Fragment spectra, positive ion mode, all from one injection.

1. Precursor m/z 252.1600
Tall (over 33%): [252.1603 [C14H22NO3+ (precursor)], 124.0754 [C7H10NO+ loss of C7H12O2], 234.1117]
Medium (8 to 33%): [111.0437 [C6H7O2+ loss of C8H15NO]]
Short (up to 8%): [83.0490 [C5H7O+ loss of C9H15NO2], 234.0757, 216.1016, 206.1166 [C12H16NO2+ loss of C2H6O], 136.0615, 192.1003]
Annotation?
Ion formula probably C14H22NO3+. It comes off at 68 s.

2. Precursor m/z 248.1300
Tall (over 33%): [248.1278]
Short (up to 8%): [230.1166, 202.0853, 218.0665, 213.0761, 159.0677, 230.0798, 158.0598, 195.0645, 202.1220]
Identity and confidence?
Likely calcium adduct ion: CaC11H23NONa+. It comes off at 58 s.

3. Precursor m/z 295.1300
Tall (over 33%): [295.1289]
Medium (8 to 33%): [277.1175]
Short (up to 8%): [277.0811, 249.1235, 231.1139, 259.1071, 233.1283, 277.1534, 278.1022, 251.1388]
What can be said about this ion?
Neutral losses: CH2O2 to 249.1235, CH2O2 + H2O to 231.1139. It comes off at 65 s.

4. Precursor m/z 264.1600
Tall (over 33%): [264.1587 [C15H22NO3+ (precursor)], 144.0651 [C6H10NO3+ loss of C9H12]]
Medium (8 to 33%): [246.1107]
Short (up to 8%): [190.0705, 218.1167 [C13H16NO2+ loss of C2H6O], 204.1013 [C12H14NO2+ loss of C3H8O], 202.1218 [C13H16NO+ loss of C2H6O2], 211.0954, 200.1065 [C13H14NO+ loss of C2H8O2], 247.1072]
Best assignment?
Ion formula probably C15H22NO3+. A better scan would help confirm this. It comes off at 64 s.

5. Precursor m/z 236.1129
Tall (over 33%): [159.0649 [C7H11O4+ loss of C2H7NO2]]
Short (up to 8%): [218.1170, 177.0654, 180.9816, 218.1529, 117.0542, 124.0754, 176.1061, 218.0806, 80.9478]
What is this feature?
[M+NH4]+ of C9H14O6, probably triacetin, CC(=O)OCC(COC(C)=O)OC(C)=O. It comes off at 45 s.
Ranked candidates for C9H14O6 [M+NH4]+: 80% triacetin, CC(=O)OCC(COC(C)=O)OC(C)=O; 4% 1,1-diacetyloxypropan-2-yl acetate, CC(=O)OC(C)C(OC(C)=O)OC(C)=O; 16% other

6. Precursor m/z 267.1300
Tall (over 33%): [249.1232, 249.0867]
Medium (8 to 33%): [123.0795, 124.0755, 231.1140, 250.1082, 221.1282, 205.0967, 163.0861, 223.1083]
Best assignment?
Likely calcium adduct ion: CaC10H27O3S+. It comes off at 68 s.

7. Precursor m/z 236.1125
Tall (over 33%): [159.0648 [C7H11O4+ loss of C2H7NO2]]
Medium (8 to 33%): [218.1168, 218.0802, 176.1063]
Short (up to 8%): [192.1006, 190.1216, 190.0850, 200.1064, 218.1512, 117.0542]
Annotation?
[M+NH4]+ of C9H14O6, probably triacetin, CC(=O)OCC(COC(C)=O)OC(C)=O. It comes off at 68 s.
Ranked candidates for C9H14O6 [M+NH4]+: 80% triacetin, CC(=O)OCC(COC(C)=O)OC(C)=O; 4% 1,1-diacetyloxypropan-2-yl acetate, CC(=O)OC(C)C(OC(C)=O)OC(C)=O; 16% other

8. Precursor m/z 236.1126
Tall (over 33%): [159.0649 [C7H11O4+ loss of C2H7NO2]]
Medium (8 to 33%): [218.1172, 218.0805]
Short (up to 8%): [176.1065, 192.1012, 190.0851, 190.1214, 117.0542, 177.0654, 124.0754]
Identity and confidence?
[M+NH4]+ of C9H14O6, probably triacetin, CC(=O)OCC(COC(C)=O)OC(C)=O. It comes off at 62 s.
Ranked candidates for C9H14O6 [M+NH4]+: 81% triacetin, CC(=O)OCC(COC(C)=O)OC(C)=O; 4% 1,1-diacetyloxypropan-2-yl acetate, CC(=O)OC(C)C(OC(C)=O)OC(C)=O; 15% other

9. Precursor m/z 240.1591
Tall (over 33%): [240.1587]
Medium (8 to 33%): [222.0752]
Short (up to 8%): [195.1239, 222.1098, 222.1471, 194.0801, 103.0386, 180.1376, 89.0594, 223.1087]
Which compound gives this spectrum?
Ion formula probably C13H22NO3+. A better scan would help confirm this. It comes off at 64 s.

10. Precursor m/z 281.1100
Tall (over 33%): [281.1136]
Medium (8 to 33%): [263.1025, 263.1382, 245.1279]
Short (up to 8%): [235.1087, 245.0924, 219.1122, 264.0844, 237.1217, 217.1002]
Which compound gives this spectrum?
Ion formula probably C13H17N2O5+. It comes off at 57 s.

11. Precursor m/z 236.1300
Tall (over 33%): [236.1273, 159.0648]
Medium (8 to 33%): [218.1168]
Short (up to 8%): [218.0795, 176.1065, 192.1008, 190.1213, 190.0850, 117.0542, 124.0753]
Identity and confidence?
Ion C13H18NO3+, likely [M+H]+ of C13H17NO3; structure open. It comes off at 67 s.

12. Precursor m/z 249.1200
Tall (over 33%): [249.1237 [C13H17N2O3+ (precursor)]]
Medium (8 to 33%): [231.1124 [C13H15N2O2+ loss of H2O]]
Short (up to 8%): [187.1227 [C12H15N2+ loss of CH2O3], 203.1187, 232.0964 [C13H14NO3+ loss of NH3], 178.0850 [C10H12NO2+ loss of C3H5NO], 231.0788, 231.1482, 205.1329 [C12H17N2O+ loss of CO2], 204.1017 [C12H14NO2+ loss of CH3NO]]
Best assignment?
Ion formula probably C13H17N2O3+. It comes off at 63 s.

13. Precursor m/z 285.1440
Tall (over 33%): [285.1436 [C13H21N2O5+ (precursor)]]
Medium (8 to 33%): [197.0915 [C9H13N2O3+ loss of C4H8O2], 270.1199 [C12H18N2O5+•]]
Short (up to 8%): [239.1021 [C11H15N2O4+ loss of C2H6O], 252.1095 [C12H16N2O4+•], 239.1383 [C12H19N2O3+ loss of CH2O2], 226.1302 [C11H18N2O3+•], 241.0808 [C10H13N2O5+ loss of C3H8], 225.1226 [C11H17N2O3+ from *N=C1CC(O)(CO)CC(NC=CC)=C1OC], 224.1149 [C11H16N2O3+•]]
Which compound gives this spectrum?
[M+H]+ of C13H20N2O5, probably Palythene, CC=CNC1=C(OC)C(=NCC(=O)O)CC(O)(CO)C1. It comes off at 54 s.
Ranked candidates for C13H20N2O5 [M+H]+: 75% Palythene, CC=CNC1=C(OC)C(=NCC(=O)O)CC(O)(CO)C1; 25% other

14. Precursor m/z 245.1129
Tall (over 33%): [245.1121 [C10H17N2O5+ (precursor)]]
Medium (8 to 33%): [186.0994, 230.0891 [C9H14N2O5+•]]
Short (up to 8%): [227.1023 [C10H15N2O4+ loss of H2O], 209.0925 [C10H13N2O3+ loss of 2 H2O], 203.1021 [C8H15N2O4+ loss of C2H2O], 199.1080 [C9H15N2O3+ loss of CH2O2], 185.0934, 137.0701 [C7H9N2O+ loss of C3H8O4], 226.8899]
Which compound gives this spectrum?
[M+H]+ of C10H16N2O5, probably palythine, COC1C(=N)CC(O)(CO)CC1=NCC(=O)O. Likely class: Carboxylic acids and derivatives. It comes off at 51 s.
Ranked candidates for C10H16N2O5 [M+H]+: 81% palythine, COC1C(=N)CC(O)(CO)CC1=NCC(=O)O; 19% other

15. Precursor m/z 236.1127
Tall (over 33%): [159.0648 [C7H11O4+ loss of C2H7NO2]]
Medium (8 to 33%): [218.1168, 218.0798]
Short (up to 8%): [176.1064, 190.0845, 192.1008, 190.1212, 117.0542, 200.1062, 177.0644]
What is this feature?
[M+NH4]+ of C9H14O6, probably triacetin, CC(=O)OCC(COC(C)=O)OC(C)=O. It comes off at 56 s.
Ranked candidates for C9H14O6 [M+NH4]+: 81% triacetin, CC(=O)OCC(COC(C)=O)OC(C)=O; 4% 1,1-diacetyloxypropan-2-yl acetate, CC(=O)OC(C)C(OC(C)=O)OC(C)=O; 15% other

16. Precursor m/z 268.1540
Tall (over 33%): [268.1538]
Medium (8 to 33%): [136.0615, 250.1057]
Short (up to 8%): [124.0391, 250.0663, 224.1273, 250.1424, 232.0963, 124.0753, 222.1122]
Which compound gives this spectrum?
Ion formula probably C14H22NO4+. A better scan would help confirm this. It comes off at 55 s.

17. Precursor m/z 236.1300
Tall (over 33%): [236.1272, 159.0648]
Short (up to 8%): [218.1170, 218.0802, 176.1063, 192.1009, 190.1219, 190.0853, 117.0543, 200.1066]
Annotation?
Ion C13H18NO3+, likely [M+H]+ of C13H17NO3; structure open. It comes off at 61 s.

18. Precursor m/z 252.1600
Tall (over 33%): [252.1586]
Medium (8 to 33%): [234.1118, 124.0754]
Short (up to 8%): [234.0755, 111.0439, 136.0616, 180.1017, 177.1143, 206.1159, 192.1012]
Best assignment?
Ion formula probably C14H22NO3+. It comes off at 59 s.

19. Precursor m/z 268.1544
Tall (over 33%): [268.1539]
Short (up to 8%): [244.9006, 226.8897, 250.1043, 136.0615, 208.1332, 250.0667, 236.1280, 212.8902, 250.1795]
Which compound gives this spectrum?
Ion formula probably C14H22NO4+. A better scan would help confirm this. It comes off at 46 s.

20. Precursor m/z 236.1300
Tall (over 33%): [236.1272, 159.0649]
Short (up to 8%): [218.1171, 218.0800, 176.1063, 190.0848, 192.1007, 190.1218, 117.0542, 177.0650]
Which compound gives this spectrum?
Ion C13H18NO3+, likely [M+H]+ of C13H17NO3; structure open. It comes off at 54 s.

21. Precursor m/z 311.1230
Tall (over 33%): [311.1234 [C14H19N2O6+ (precursor)]]
Medium (8 to 33%): [293.1125 [C14H17N2O5+ loss of H2O], 275.1005, 293.1514]
Short (up to 8%): [265.1183 [C13H17N2O4+ loss of CH2O2], 247.1068 [C13H15N2O3+ loss of CH2O2 + H2O], 294.0934, 249.1218 [C13H17N2O3+ loss of CH2O3], 293.0757, 251.1024 [C12H15N2O4+ loss of C2H4O2]]
What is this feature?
Ion C14H19N2O6+, likely [M+H]+ of C14H18N2O6; structure open. It comes off at 55 s.

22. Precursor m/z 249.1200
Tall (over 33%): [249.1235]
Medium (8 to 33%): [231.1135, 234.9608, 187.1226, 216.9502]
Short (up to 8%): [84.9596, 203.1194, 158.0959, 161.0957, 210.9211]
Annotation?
Ion formula probably C13H17N2O3+. It comes off at 49 s.

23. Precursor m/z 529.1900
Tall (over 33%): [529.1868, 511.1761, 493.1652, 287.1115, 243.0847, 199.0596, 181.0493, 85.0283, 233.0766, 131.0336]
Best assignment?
Fragments with one fitting formula: 131.0336 C5H7O4+, 85.0283 C4H5O2+. It comes off at 71 s.

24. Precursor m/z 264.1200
Tall (over 33%): [264.1228 [C14H18NO4+ (precursor)]]
Medium (8 to 33%): [144.0652 [C6H10NO3+ loss of C8H8O]]
Short (up to 8%): [246.1105, 218.1162 [C13H16NO2+ loss of CH2O2], 240.9083, 190.0705, 164.9201, 204.1016 [C12H14NO2+ loss of C2H4O2], 220.1324 [C13H18NO2+ loss of CO2], 246.0744]
Identity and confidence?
Ion C14H18NO4+, likely [M+H]+ of C14H17NO4; structure open. It comes off at 47 s.

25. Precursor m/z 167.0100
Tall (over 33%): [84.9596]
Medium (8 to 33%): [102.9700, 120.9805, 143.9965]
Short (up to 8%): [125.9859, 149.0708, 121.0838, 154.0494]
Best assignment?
Likely calcium adduct ion: CaC3H8N2O2Na+. It comes off at 71 s.

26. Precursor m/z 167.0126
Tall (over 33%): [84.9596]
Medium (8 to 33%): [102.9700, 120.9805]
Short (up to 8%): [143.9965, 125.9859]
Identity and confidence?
Likely inorganic or metal-containing ion. It comes off at 31 s.

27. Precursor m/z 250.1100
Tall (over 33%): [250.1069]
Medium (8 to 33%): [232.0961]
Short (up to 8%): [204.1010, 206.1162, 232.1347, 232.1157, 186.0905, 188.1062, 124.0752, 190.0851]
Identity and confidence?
Likely calcium adduct ion: CaC10H18N4O+. It comes off at 60 s.

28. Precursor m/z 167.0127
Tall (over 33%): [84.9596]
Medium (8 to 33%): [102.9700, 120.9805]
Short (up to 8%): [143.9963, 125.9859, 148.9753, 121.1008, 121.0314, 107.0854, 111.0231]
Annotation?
Likely inorganic or metal-containing ion. It comes off at 50 s.

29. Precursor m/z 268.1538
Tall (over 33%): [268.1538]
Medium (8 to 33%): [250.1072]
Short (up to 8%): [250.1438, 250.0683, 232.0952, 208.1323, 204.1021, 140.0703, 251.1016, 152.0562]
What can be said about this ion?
Ion formula C14H22NO4+; adduct and structure open. It comes off at 61 s.

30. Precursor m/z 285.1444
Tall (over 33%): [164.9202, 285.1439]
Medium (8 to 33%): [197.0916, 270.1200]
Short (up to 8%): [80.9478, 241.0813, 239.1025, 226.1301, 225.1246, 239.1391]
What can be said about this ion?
Ion formula probably C13H21N2O5+. It comes off at 47 s.

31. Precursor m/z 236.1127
Tall (over 33%): [159.0648 [C7H11O4+ loss of C2H7NO2]]
Short (up to 8%): [117.0542]
Identity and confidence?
[M+NH4]+ of C9H14O6, probably triacetin, CC(=O)OCC(COC(C)=O)OC(C)=O. It comes off at 50 s.
Ranked candidates for C9H14O6 [M+NH4]+: 81% triacetin, CC(=O)OCC(COC(C)=O)OC(C)=O; 4% 1,1-diacetyloxypropan-2-yl acetate, CC(=O)OC(C)C(OC(C)=O)OC(C)=O; 15% other

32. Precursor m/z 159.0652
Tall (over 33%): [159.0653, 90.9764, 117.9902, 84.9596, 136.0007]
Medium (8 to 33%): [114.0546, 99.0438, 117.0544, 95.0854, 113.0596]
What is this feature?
Ion formula C7H11O4+; adduct and structure open. A better scan would help confirm this. Some main peaks are unassigned, so the spectrum may be mixed. It comes off at 48 s.

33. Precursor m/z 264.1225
Tall (over 33%): [264.1227 [C14H18NO4+ (precursor)], 144.0652 [C6H10NO3+ loss of C8H8O]]
Short (up to 8%): [246.1109 [C14H16NO3+ loss of H2O], 190.0705, 218.1166 [C13H16NO2+ loss of CH2O2], 220.1312, 202.1220 [C13H16NO+ loss of CH2O3], 204.1016, 134.0810, 200.1063]
What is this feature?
Ion C14H18NO4+, likely [M+H]+ of C14H17NO4; structure open. It comes off at 67 s.
Ranked candidates for C14H17NO4 [M+H]+: 31% 2-morpholin-4-yl-4-oxo-4-phenylbutanoic acid, O=C(CC(C(=O)O)N1CCOCC1)c1ccccc1; 69% other

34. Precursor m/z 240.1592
Tall (over 33%): [240.1590 [C13H22NO3+ (precursor)]]
Medium (8 to 33%): [182.0807 [C9H12NO3+ loss of C4H10], 222.0751]
Short (up to 8%): [222.1104, 222.1475 [C13H20NO2+ loss of H2O], 103.0387 [C4H7O3+ loss of C9H15N], 194.0800, 204.1016, 180.1013 [C10H14NO2+ loss of C3H8O], 223.1083]
Annotation?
Ion formula probably C13H22NO3+. It comes off at 57 s.
